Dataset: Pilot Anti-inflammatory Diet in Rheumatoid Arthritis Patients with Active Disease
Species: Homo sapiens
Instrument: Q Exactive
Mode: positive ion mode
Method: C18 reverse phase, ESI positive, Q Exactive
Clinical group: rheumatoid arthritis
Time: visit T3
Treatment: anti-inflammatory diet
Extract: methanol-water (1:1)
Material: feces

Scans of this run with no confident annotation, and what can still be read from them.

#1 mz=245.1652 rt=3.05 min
MID, 5-30%: 227.0347; 217.1702 [C14H21N2+]; 201.0547; 200.1445 [C14H18N+]; 199.1098; 183.0453; 149.0596; 124.0761 [C7H10NO+]; 122.0966 [C8H12N+]; 120.0810 [C8H10N+]; 70.0658 [C4H8N+]
HIGH, >30%: 245.1659 [C15H21N2O+ (precursor)]; 121.0890 [C8H11N+•]; 86.0971 [C5H12N+]
-> Tentative composition C15H21N2O+.

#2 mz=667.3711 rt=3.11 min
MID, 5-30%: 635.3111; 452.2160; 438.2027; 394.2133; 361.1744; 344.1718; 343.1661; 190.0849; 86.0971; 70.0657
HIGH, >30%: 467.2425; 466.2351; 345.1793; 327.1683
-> Fragments with one fitting formula: 86.0971 C5H12N+, 70.0657 C4H8N+.

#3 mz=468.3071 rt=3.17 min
LOW, <5%: 166.0866 [C9H12NO2+]; 120.0814 [C8H10N+]; 72.0816; 70.0660 [C4H8N+]
MID, 5-30%: 345.1819; 343.1668; 180.1020 [C10H14NO2+]; 136.0758 [C8H10NO+]; 95.0609 [C5H7N2+]; 86.0971 [C5H12N+]
HIGH, >30%: 468.3074 [C24H42N3O6+ (precursor)]; 344.1736; 156.0770 [C6H10N3O2+]; 110.0718 [C5H8N3+]
-> Tentative composition C24H42N3O6+.

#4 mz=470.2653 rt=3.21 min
LOW, <5%: 344.1725; 303.1697; 301.1557; 152.0709 [C8H10NO2+]
MID, 5-30%: 345.1442; 285.1598 [C17H21N2O2+]; 180.1020 [C10H14NO2+]; 178.0863 [C10H12NO2+]; 166.0866 [C9H12NO2+]; 126.0917 [C7H12NO+]; 83.0863 [C6H11+]; 55.0546 [C4H7+]
HIGH, >30%: 470.2659 [C26H36N3O5+ (precursor)]; 345.1814 [C19H25N2O4+]
-> Tentative composition C26H36N3O5+. Possibly formed in the source.

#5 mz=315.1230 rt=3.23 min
LOW, <5%: 315.1241 [C18H19O5+ (precursor)]; 261.0914; 251.1076; 203.0704; 161.0602; 105.0704 [C8H9+]
MID, 5-30%: 297.1125 [C18H17O4+]; 279.1020 [C18H15O3+]; 165.0550 [C9H9O3+]; 149.0599 [C9H9O2+]; 145.0649 [C10H9O+]; 123.0444 [C7H7O2+]; 107.0497 [C7H7O+]
HIGH, >30%: 133.0651 [C9H9O+]
-> [M+H]+ of C18H18O5; a weak lead is 6-Hydroxyenterolactone, O=C1OCC(Cc2cccc(O)c2)C1Cc1cc(O)ccc1O or something close to it. Likely class: Furanoid lignans.
Candidates for C18H18O5 [M+H]+, with the chance of each: 5-Hydroxyenterolactone, O=C1OCC(Cc2cccc(O)c2)C1Cc1cc(O)cc(O)c1 0.26 | 4'-Hydroxyenterolactone, O=C1OCC(Cc2ccc(O)c(O)c2)C1Cc1cccc(O)c1 0.10 | 4-Hydroxyenterolactone, O=C1OCC(Cc2cccc(O)c2)C1Cc1ccc(O)c(O)c1 0.08 | 6'-Hydroxyenterolactone, O=C1OCC(Cc2cc(O)ccc2O)C1Cc1cccc(O)c1 0.04 | 6-Hydroxyenterolactone, O=C1OCC(Cc2cccc(O)c2)C1Cc1cc(O)ccc1O 0.04 | not listed 0.48

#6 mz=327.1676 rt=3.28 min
LOW, <5%: 283.1775; 184.0741 [C10H11NNaO+]; 182.1179; 168.1024; 157.0612; 123.0440; 111.0558; 99.0811; 83.0861; 81.0706
MID, 5-30%: 327.1690 [C17H24N2NaO3+ (precursor)]; 291.1949
HIGH, >30%: 202.0841 [C10H13NNaO2+]; 148.0734 [C7H11NNaO+]
-> Tentative composition C17H24N2NaO3+.

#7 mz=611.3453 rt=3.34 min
MID, 5-30%: 343.1657 [C19H23N2O4+]; 329.1514 [C18H21N2O4+]; 303.1712 [C17H23N2O3+]; 241.1342 [C15H17N2O+]; 180.1025 [C10H14NO2+]; 86.0970 [C5H12N+]; 83.0863 [C6H11+]
HIGH, >30%: 593.3342 [C33H45N4O6+]; 468.2505 [C26H34N3O5+]; 344.1729 [C16H26NO7+]; 301.1548 [C17H21N2O3+]; 245.1128; 140.0687; 70.0659 [C4H8N+]
-> Tentative composition C33H47N4O7+.

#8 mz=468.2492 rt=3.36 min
LOW, <5%: 343.1275; 271.1453 [C16H19N2O2+]; 225.1396 [C15H17N2+]; 156.0773; 136.0759; 126.0920; 120.0816
MID, 5-30%: 301.1538; 285.1600 [C17H21N2O2+]; 180.1019 [C10H14NO2+]; 164.0702 [C9H10NO2+]
HIGH, >30%: 468.2502 [C26H34N3O5+ (precursor)]; 344.1733 [C19H24N2O4+•]; 343.1653 [C19H23N2O4+]
-> Tentative composition C26H34N3O5+. The call may need more than this one scan.

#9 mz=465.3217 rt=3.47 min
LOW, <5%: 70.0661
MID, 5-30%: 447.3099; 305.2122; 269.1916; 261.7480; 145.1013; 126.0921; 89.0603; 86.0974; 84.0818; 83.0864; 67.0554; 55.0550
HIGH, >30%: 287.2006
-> Fragments with one fitting formula: 145.1013 C11H13+, 126.0921 C7H12NO+, 89.0603 C4H9O2+, 83.0864 C6H11+.

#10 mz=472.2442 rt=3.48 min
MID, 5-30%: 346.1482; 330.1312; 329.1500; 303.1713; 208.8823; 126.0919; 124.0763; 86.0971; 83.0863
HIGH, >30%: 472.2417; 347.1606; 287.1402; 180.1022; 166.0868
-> Fragments with one fitting formula: 126.0919 C7H12NO+, 124.0763 C7H10NO+, 86.0971 C5H12N+, 83.0863 C6H11+. Formula candidates: C25H34N3O6+ (score 0.36, explains 80%).

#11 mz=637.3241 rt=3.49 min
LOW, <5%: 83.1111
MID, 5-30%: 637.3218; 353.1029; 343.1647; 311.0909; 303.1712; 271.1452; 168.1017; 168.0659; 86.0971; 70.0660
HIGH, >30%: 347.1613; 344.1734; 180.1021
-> Fragments with one fitting formula: 168.0659 C8H10NO3+, 86.0971 C5H12N+, 70.0660 C4H8N+.

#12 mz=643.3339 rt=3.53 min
MID, 5-30%: 482.2313 [C26H32N3O6+]; 433.1963; 431.1795 [C17H27N4O9+]; 365.1714 [C18H25N2O6+]; 357.1443 [C19H21N2O5+]; 347.1587 [C15H25NO8+•]; 289.1553 [C16H21N2O3+]; 180.1024 [C10H14NO2+]; 166.0866 [C9H12NO2+]; 126.0918 [C7H12NO+]; 86.0970 [C5H12N+]; 83.0864 [C6H11+]
HIGH, >30%: 500.2409 [C26H34N3O7+]; 303.1707 [C17H23N2O3+]
-> Ion C33H47N4O9+, likely [M+H]+ of C33H46N4O9; structure open.

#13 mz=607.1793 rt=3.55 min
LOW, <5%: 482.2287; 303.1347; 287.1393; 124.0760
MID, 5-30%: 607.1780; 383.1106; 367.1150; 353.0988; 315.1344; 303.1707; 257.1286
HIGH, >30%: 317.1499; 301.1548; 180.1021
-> Tentative composition C30H32NaO12+. This ion alone may not settle the call.

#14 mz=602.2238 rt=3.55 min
MID, 5-30%: 389.1240 [C20H21O8+]; 371.1127 [C20H19O7+]; 329.1028 [C18H17O6+]; 326.1154; 311.0923 [C18H15O5+]; 283.0969 [C17H15O4+]; 259.0965 [C15H15O4+]; 221.0813 [C12H13O4+]; 203.0704 [C12H11O3+]; 161.0599 [C10H9O2+]; 70.0660
HIGH, >30%: 343.1180 [C19H19O6+]; 325.1074 [C19H17O5+]; 301.1071 [C17H17O5+]
-> Ion C30H36NO12+, likely [M+NH4]+ of C30H32O12; structure open.

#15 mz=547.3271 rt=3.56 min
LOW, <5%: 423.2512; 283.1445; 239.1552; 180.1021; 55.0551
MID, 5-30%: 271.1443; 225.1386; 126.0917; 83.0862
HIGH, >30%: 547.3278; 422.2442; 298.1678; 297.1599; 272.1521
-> Fragments with one fitting formula: 126.0917 C7H12NO+, 83.0862 C6H11+.

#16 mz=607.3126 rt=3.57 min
LOW, <5%: 383.1102; 367.1155; 303.1352; 287.1392; 257.1276; 182.0815; 164.0707
MID, 5-30%: 482.2290 [C26H32N3O6+]; 315.1345 [C17H19N2O4+]; 301.1549 [C17H21N2O3+]; 124.0760 [C7H10NO+]
HIGH, >30%: 317.1498 [C17H21N2O4+]; 303.1703 [C17H23N2O3+]; 180.1021 [C10H14NO2+]
-> Ion C33H43N4O7+, likely [M+H]+ of C33H42N4O7; structure open. Likely class: Tetrapyrroles and derivatives.

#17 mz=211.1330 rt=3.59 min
MID, 5-30%: 175.1115 [C12H15O+]; 165.1278 [C11H17O+]; 157.1016 [C12H13+]; 133.1019 [C10H13+]; 123.1171 [C9H15+]; 121.1012 [C9H13+]; 97.0659 [C6H9O+]; 91.0550 [C7H7+]; 69.0708 [C5H9+]; 67.0549 [C5H7+]
HIGH, >30%: 147.1169 [C11H15+]; 119.0859 [C9H11+]; 105.0703 [C8H9+]; 81.0707 [C6H9+]
-> Tentatively the lipid FA 12:2;O2 (C12H20O4, [M+H-H2O]+).

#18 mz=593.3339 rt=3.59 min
LOW, <5%: 225.1384
MID, 5-30%: 593.3336 [C33H45N4O6+ (precursor)]; 468.2500 [C26H34N3O5+]; 425.2677 [C25H35N3O3+•]; 344.1733 [C19H24N2O4+•]; 343.1652 [C19H23N2O4+]; 285.1600 [C17H21N2O2+]
HIGH, >30%: 300.1834 [C18H24N2O2+•]; 299.1757 [C18H23N2O2+]
-> Tentative composition C33H45N4O6+.
Candidates for C33H44N4O6 [M+H]+, with the chance of each: CCC1=C(C)C(Cc2[nH]c(C=C3N=C(CC4NC(=O)C(C)C4CC)C(C)=C3CCC(=O)O)c(CCC(=O)O)c2C)NC1=O (in silico) 0.17 | not listed 0.83

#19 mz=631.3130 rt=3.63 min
LOW, <5%: 631.3076 [C33H44N4NaO7+ (precursor)]; 565.9822; 297.1243; 191.0553; 180.1015; 166.0874
MID, 5-30%: 327.1321; 325.1513 [C14H21N4O5+]; 206.0795 [C9H13NNaO3+]; 205.0711; 204.0633 [C9H11NNaO3+]; 132.0425 [C6H7NNaO+]
HIGH, >30%: 329.1476; 202.0839
-> Tentative composition C33H44N4NaO7+.
Candidates for C33H44N4O7 [M+Na]+, with the chance of each: CCC1=C(C)C(Cc2[nH]c(Cc3[nH]c(CC4NC(=O)C(C)=C4CCO)c(C)c3CCC(=O)O)c(CCC(=O)O)c2C)NC1=O 0.25 | not listed 0.75

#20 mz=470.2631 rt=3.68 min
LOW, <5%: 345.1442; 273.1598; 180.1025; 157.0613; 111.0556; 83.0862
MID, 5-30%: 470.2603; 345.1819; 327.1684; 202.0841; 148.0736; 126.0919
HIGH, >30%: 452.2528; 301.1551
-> Precursor loses H2O to 452.2528. Formula candidates: C24H37N3NaO5+ (score 0.59, explains 95%). The first would be C24H37N3O5 as [M+Na]+. If C24H37N3NaO5+: fragment formulas: 452.2528 C24H35N3NaO4+, 345.1819 C19H25N2O4+, 345.1442 C16H22N2NaO5+, 327.1684 C17H24N2NaO3+, 301.1551 C17H21N2O3+, 273.1598 C16H21N2O2+, 202.0841 C10H13NNaO2+, 157.0613 C6H9N2O3+, 148.0736 C7H11NNaO+, 126.0919 C7H12NO+, 83.0862 C6H11+.

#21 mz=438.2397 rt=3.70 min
LOW, <5%: 313.1544; 273.1209; 184.0976; 180.1031; 166.0871
MID, 5-30%: 309.1823 [C16H25N2O4+]; 291.1713 [C16H23N2O3+]; 126.0916 [C7H12NO+]; 83.0863 [C6H11+]
HIGH, >30%: 130.0655 [C9H8N+]
-> Ion C25H32N3O4+, likely [M+H]+ of C25H31N3O4; structure open.

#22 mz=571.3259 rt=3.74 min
MID, 5-30%: 527.3367 [C31H44N4NaO2+]; 447.2498 [C25H34N3NaO3+•]; 402.2514 [C24H33N3NaO+]; 315.1692 [C16H24N2NaO3+]; 278.1758 [C16H24NO3+]; 202.0842 [C10H13NNaO2+]; 70.0661 [C4H8N+]
HIGH, >30%: 571.3290 [C32H44N4NaO4+ (precursor)]; 448.2579 [C25H35N3NaO3+]; 446.2433 [C25H33N3NaO3+]; 323.1737 [C18H24N2NaO2+]; 322.1657; 321.1573; 148.0733 [C7H11NNaO+]
-> Tentative composition C32H44N4NaO4+.

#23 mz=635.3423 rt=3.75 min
LOW, <5%: 635.3414 [C33H48N4NaO7+ (precursor)]; 345.1794; 303.1693 [C15H24N2NaO3+]; 180.1022; 126.0919; 98.0630; 83.0864
MID, 5-30%: 327.1674 [C14H23N4O5+]; 206.0788 [C9H13NNaO3+]; 204.0634 [C9H11NNaO3+]; 168.1023 [C9H14NO2+]; 148.0737 [C7H11NNaO+]
HIGH, >30%: 331.1635; 202.0839 [C10H13NNaO2+]
-> Tentative composition C33H48N4NaO7+. A better scan would help confirm this.

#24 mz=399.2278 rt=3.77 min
LOW, <5%: 399.2244 [C23H31N2O4+ (precursor)]; 382.1994; 310.0628; 194.1180; 126.0918 [C7H12NO+]; 81.0705
MID, 5-30%: 275.1751; 274.1433; 150.0915 [C9H12NO+]; 108.0813 [C7H10N+]; 107.0496 [C7H7O+]; 83.0863 [C6H11+]
HIGH, >30%: 293.1863 [C16H25N2O3+]; 168.1022 [C9H14NO2+]
-> Ion C23H31N2O4+, likely [M+H]+ of C23H30N2O4; structure open.

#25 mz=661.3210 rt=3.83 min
LOW, <5%: 367.1625; 253.1412; 190.0846; 190.0478 [C8H9NNaO3+]; 184.0746; 180.1031; 176.0694
MID, 5-30%: 661.3185 [C34H46N4NaO8+ (precursor)]; 369.1422; 327.1675 [C14H23N4O5+]; 148.0736 [C7H11NNaO+]
HIGH, >30%: 357.1425; 315.1682; 202.0842 [C10H13NNaO2+]
-> Tentative composition C34H46N4NaO8+. Likely class: Tetrapyrroles and derivatives.

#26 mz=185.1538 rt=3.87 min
MID, 5-30%: 121.1016 [C9H13+]; 111.0810 [C7H11O+]; 109.1016 [C8H13+]; 97.0654 [C6H9O+]; 95.0862 [C7H11+]; 81.0706 [C6H9+]; 57.0708 [C4H9+]; 55.0551 [C4H7+]
HIGH, >30%: 167.1433 [C11H19O+]; 149.1328 [C11H17+]; 107.0860 [C8H11+]; 93.0705 [C7H9+]; 83.0863 [C6H11+]; 69.0707 [C5H9+]
-> [M+H]+ of C11H20O2; probably delta-Undecalactone, CCCCCCC1CCCC(=O)O1 or a near isomer.
Candidates, with the chance of each: delta-Undecalactone, CCCCCCC1CCCC(=O)O1 as [M+H]+ 0.16 | 11-hydroxyundecanoic acid, O=C(O)CCCCCCCCCCO as [M+H-H2O]+ 0.06 | CCCCCCC1(C)CCC(=O)O1 as [M+H]+ 0.04 | not listed 0.74

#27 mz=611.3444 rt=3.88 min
LOW, <5%: 287.1394; 233.1649; 194.0814; 166.0866; 83.0863
MID, 5-30%: 303.1709 [C17H23N2O3+]; 275.1757 [C16H23N2O2+]; 180.1022 [C10H14NO2+]; 126.0918 [C7H12NO+]; 108.0813 [C7H10N+]
HIGH, >30%: 293.1863 [C16H25N2O3+]; 168.1022 [C9H14NO2+]; 150.0917 [C9H12NO+]
-> Tentative composition C33H47N4O7+. Likely class: Tetrapyrroles and derivatives.

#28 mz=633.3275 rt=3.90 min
LOW, <5%: 341.1476; 310.0972; 255.1479
MID, 5-30%: 633.3240 [C33H46N4NaO7+ (precursor)]; 297.1583 [C16H22N2NaO2+]; 148.0737 [C7H11NNaO+]
HIGH, >30%: 315.1681
-> Ion C33H46N4NaO7+, likely [M+Na]+ of C33H46N4O7; structure open. Likely class: Tetrapyrroles and derivatives. This ion alone may not settle the call.

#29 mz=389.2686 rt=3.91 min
MID, 5-30%: 159.1171 [C12H15+]; 157.1012 [C12H13+]; 145.1012 [C11H13+]; 131.0860 [C10H11+]; 123.0807 [C8H11O+]; 107.0861 [C8H11+]; 105.0705 [C8H9+]; 95.0860 [C7H11+]; 81.0706 [C6H9+]
HIGH, >30%: 389.2701 [C24H37O4+ (precursor)]; 371.2592 [C24H35O3+]; 353.2480 [C24H33O2+]; 335.2382 [C24H31O+]; 175.1122 [C12H15O+]
-> [M+H-2H2O]+ of C24H40O6; probably CC(CCC(=O)O)C1CCC2C3C(O)C(O)C4CC(O)CCC4(C)C3CC(O)C12C or a near isomer. Likely class: Steroids and steroid derivatives.
Candidates, with the chance of each: 3beta,7alpha,12alpha-Trihydroxychol-5-en-24-oic Acid, CC(CCC(=O)O)C1CCC2C3C(O)C=C4CC(O)CCC4(C)C3CC(O)C12C as [M+H-H2O]+ 0.11 | CC(CCC(=O)O)C1CCC2C3C(O)C(O)C4CC(O)CCC4(C)C3CC(O)C12C as [M+H-2H2O]+ 0.05 | CC(CCC(=O)O)C1CCC2C3C(=O)C(O)C4CC(O)CCC4(C)C3CCC12C as [M+H-H2O]+ 0.04 | not listed 0.80
